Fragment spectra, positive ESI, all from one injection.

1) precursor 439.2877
strong (>30%): 229.152 [C11H21N2O3+] 326.204 [C16H28N3O4+ (C6H11NO lost)]
medium (5-30%): 102.049 110.068 120.079 [C8H10N+] 126.053 129.099 136.076 [C8H10NO+] 138.082 147.038 155.152 [C9H19N2+] 156.080 [C11H10N+] 171.109 180.073 183.147 [C10H19N2O+] 188.069 [C11H10NO2+] 195.108 [C5H15N4O4+] 201.121 [C9H17N2O3+] 207.115 [C16H15+] 211.143 [C11H19N2O2+] 212.150 213.124 [C10H17N2O3+] 215.135 225.176 229.098 230.160 256.098 263.103 281.134 308.173 [C19H22N3O+ (C3H17NO4 lost)] 312.135 327.209 328.211
weak (<5%): 226.157 [C16H20N+] 229.201 [C11H25N4O+] 245.108
ID: Best ion formula, uncertain: C22H39N4O5+. This scan alone may not settle the call. Elutes at 230 s.
Candidates for C22H38N4O5 [M+H]+, with the chance of each: CC(C)CC(N)C(=O)N1CCCC1C(=O)N1CCCC1C(=O)NC(CC(C)C)C(=O)O, p=0.06 | CCC(C)C(N)C(=O)N1CCCC1C(=O)N1CCCC1C(=O)NC(CC(C)C)C(=O)O (in silico), p=0.05 | not listed, p=0.89

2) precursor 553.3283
strong (>30%): 212.101 229.151
medium (5-30%): 120.078 126.055 [C6H8NO2+] 129.100 136.075 [C8H10NO+] 138.052 143.116 [C7H15N2O+] 171.092 [C11H11N2+] 173.127 179.038 183.145 184.111 [C13H14N+] 185.162 186.068 197.114 199.177 203.123 [C6H15N6O2+] 204.101 [C12H14NO2+] 211.142 215.135 226.115 227.091 230.155 231.097 235.107 [C12H15N2O3+] 246.068 [C8H12N3O6+] 276.131 301.102 302.111 309.146 [C15H21N2O5+] 309.189 325.181 [C10H25N6O6+] 423.214 437.198 [C20H29N4O7+ (C6H16N2 lost)] 553.322
ID: Best ion formula, uncertain: C26H45N6O7+. This scan alone may not settle the call. Elutes at 227 s.

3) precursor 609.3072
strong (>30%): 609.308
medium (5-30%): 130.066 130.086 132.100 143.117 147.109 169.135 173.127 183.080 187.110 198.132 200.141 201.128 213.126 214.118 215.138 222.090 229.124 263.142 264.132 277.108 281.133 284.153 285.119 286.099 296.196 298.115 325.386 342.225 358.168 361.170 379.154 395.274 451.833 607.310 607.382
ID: Best ion formula, uncertain: C26H50NaO14+. Another ion of the same compound would help confirm this. Elutes at 233 s.

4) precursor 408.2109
strong (>30%): 120.079 [C8H10N+] 121.084 129.065 [C5H9N2O2+] 166.085 [C9H12NO2+] 196.143 [C10H18N3O+] 197.127 [C10H17N2O2+] 214.152 [C10H20N3O2+ (C10H10O4 lost)] 215.138 [C10H19N2O3+ (C10H11NO3 lost)] 231.109 277.116 [C14H17N2O4+ (C6H13NO2 lost)]
medium (5-30%): 102.054 [C4H8NO2+] 103.053 [C8H7+] 110.069 [C5H8N3+] 132.081 [C9H10N+] 152.105 [C9H14NO+] 159.073 167.089 170.060 [C11H8NO+] 172.115 177.112 [C8H17O4+] 180.099 181.053 186.089 [C12H12NO+] 188.081 [C10H10N3O+] 224.140 225.112 [C12H17O4+ (C8H13N3O2 lost)] 243.131 [C11H19N2O4+ (C9H11NO2 lost)] 253.086 256.138 258.122 [C14H16N3O2+ (C6H14O4 lost)] 276.125 279.178 296.169 308.104 328.175 [C16H26NO6+ (C4H4N2 lost)] 372.186 [C20H26N3O4+ (2 H2O lost)]
ID: Best ion formula, uncertain: C20H30N3O6+. Elutes at 230 s.
Candidates for C20H29N3O6 [M+H]+, with the chance of each: Glu-Ile-Phe, CCC(C)C(NC(=O)C(N)CCC(=O)O)C(=O)NC(Cc1ccccc1)C(=O)O, p=0.23 | Leu-Glu-Phe, CC(C)CC(N)C(=O)NC(CCC(=O)O)C(=O)NC(Cc1ccccc1)C(=O)O, p=0.10 | Glu-Leu-Phe, CC(C)CC(NC(=O)C(N)CCC(=O)O)C(=O)NC(Cc1ccccc1)C(=O)O, p=0.08 | not listed, p=0.59

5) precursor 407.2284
strong (>30%): 120.081 [C8H10N+] 129.065 [C5H9N2O2+] 166.084 196.143 [C10H18N3O+] 197.128 [C10H17N2O2+]
medium (5-30%): 101.069 [C4H9N2O+] 102.056 [C4H8NO2+] 121.083 129.101 [C6H13N2O+] 131.051 138.058 141.065 [C6H9N2O2+] 147.109 152.107 [C9H14NO+] 155.082 [C7H11N2O2+] 156.079 [C11H10N+] 164.108 [C10H14NO+] 170.057 172.076 [C11H10NO+] 184.113 [C13H14N+] 187.105 [C8H15N2O3+] 198.126 [C14H16N+] 201.085 [C8H13N2O4+] 212.125 [C6H18N3O5+ (C14H13N lost)] 214.157 [C15H20N+ (C5H11N3O5 lost)] 215.140 224.136 225.102 230.130 231.112 [C13H15N2O2+ (C7H16N2O3 lost)] 235.115 260.197 274.144 [C16H20NO3+ (C4H11N3O2 lost)] 277.118 [C14H17N2O4+ (C6H14N2O lost)] 279.166 389.212 [C20H29N4O4+ (H2O lost)]
ID: Best ion formula, uncertain: C20H31N4O5+. Elutes at 232 s.
Candidates for C20H30N4O5 [M+H]+, with the chance of each: Gln-Leu-Phe, CC(C)CC(NC(=O)C(N)CCC(N)=O)C(=O)NC(Cc1ccccc1)C(=O)O, p=0.23 | Gln-Ile-Phe, CCC(C)C(NC(=O)C(N)CCC(N)=O)C(=O)NC(Cc1ccccc1)C(=O)O, p=0.11 | Phe-Gln-Leu, CC(C)CC(NC(=O)C(CCC(N)=O)NC(=O)C(N)Cc1ccccc1)C(=O)O, p=0.05 | not listed, p=0.61

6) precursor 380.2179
strong (>30%): 187.142 [C9H19N2O2+ (C10H11NO3 lost)]
medium (5-30%): 86.002 101.070 [C4H9N2O+] 102.067 [C3H8N3O+] 110.069 120.081 [C8H10N+] 128.116 130.065 [C9H8N+] 133.111 135.093 136.076 [C8H10NO+] 142.122 [C8H16NO+] 143.118 [C7H15N2O+] 150.872 166.084 [C9H12NO2+] 167.088 169.125 175.126 176.107 [C11H14NO+] 177.060 184.832 188.150 189.083 218.085 220.085 229.115 [C10H17N2O4+ (C9H13NO lost)] 236.089 [C12H14NO4+ (C7H16N2O lost)] 238.030 251.153 [C17H19N2+ (C2H11NO5 lost)] 255.136 [C17H19O2+ (C2H11N3O3 lost)] 279.171 [C15H23N2O3+ (C4H7NO2 lost)] 299.121 300.083 336.109 343.190 378.177
ID: Tentatively Thr-Leu-Phe, CC(C)CC(NC(=O)C(N)C(C)O)C(=O)NC(Cc1ccccc1)C(=O)O or a related isomer (C19H29N3O5, [M+H]+). Likely class: Polypeptides. This scan alone may not settle the call. Elutes at 235 s.
Candidates for C19H29N3O5 [M+H]+, with the chance of each: Thr-Leu-Phe, CC(C)CC(NC(=O)C(N)C(C)O)C(=O)NC(Cc1ccccc1)C(=O)O, p=0.09 | Thr-Phe-Leu, CC(C)CC(NC(=O)C(Cc1ccccc1)NC(=O)C(N)C(C)O)C(=O)O, p=0.05 | Thr-Phe-Ile, CCC(C)C(NC(=O)C(Cc1ccccc1)NC(=O)C(N)C(C)O)C(=O)O, p=0.04 | Thr-Ile-Phe, CCC(C)C(NC(=O)C(N)C(C)O)C(=O)NC(Cc1ccccc1)C(=O)O, p=0.04 | not listed, p=0.78

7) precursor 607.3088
strong (>30%): 159.091 [C10H11N2+] 170.057 255.144 272.170
medium (5-30%): 112.084 [C3H11N3Na+] 130.063 [C7H9NNa+] 131.118 [C6H15N2O+] 132.079 144.079 160.092 175.117 [C6H15N4O2+] 186.084 187.085 197.129 200.139 201.142 215.138 216.096 226.112 [C5H16N5O5+] 227.152 255.104 256.147 258.107 273.117 273.174 283.139 300.167 301.170 384.147 385.251 402.159 411.201 448.726 514.294 [C25H41N5NaO5+ (CH3NO4 lost)] 598.799 607.307 [C26H44N6NaO9+ precursor]
ID: C26H44N6NaO9+; most likely C26H44N6O9 as [M+Na]+. No structure assigned. Likely class: Polypeptides. Another ion of the same compound would help confirm this. Elutes at 229 s.

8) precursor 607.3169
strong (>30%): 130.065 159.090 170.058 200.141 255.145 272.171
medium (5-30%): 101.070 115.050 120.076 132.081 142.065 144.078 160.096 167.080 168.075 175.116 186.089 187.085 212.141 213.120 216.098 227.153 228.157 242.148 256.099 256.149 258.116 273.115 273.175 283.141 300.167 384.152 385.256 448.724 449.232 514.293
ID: Fragments with one fitting formula: 132.081 C9H10N+, 101.070 C4H9N2O+. Elutes at 230 s.

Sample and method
The study covers: Homo sapiens, Rattus norvegicus
Mass spectrometer: maXis
Preparation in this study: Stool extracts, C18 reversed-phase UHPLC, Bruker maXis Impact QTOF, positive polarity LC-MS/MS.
Material: stool
Method: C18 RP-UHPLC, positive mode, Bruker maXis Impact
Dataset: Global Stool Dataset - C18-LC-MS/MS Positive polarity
Tags: Stool
